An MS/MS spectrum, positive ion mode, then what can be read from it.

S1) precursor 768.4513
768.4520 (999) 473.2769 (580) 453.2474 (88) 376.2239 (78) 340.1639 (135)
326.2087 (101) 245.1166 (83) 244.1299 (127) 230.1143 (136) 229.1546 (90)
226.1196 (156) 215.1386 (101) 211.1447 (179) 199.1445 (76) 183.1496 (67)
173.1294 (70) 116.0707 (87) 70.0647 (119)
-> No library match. No confident formula. Fragments with one fitting formula: 116.0707 C5H10NO2+, 70.0647 C4H8N+. tR 409 s.

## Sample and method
Source: Burkholderia
Acquired on: impact
Preparation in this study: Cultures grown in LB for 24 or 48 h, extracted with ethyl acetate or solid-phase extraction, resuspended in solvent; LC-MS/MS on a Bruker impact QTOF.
Genotype: hmgA variant
Medium: LB
Extract: solid-phase extraction
Strain: Burkholderia cenocepacia K56-2
Dataset: Burkholderia trimethoprim LB
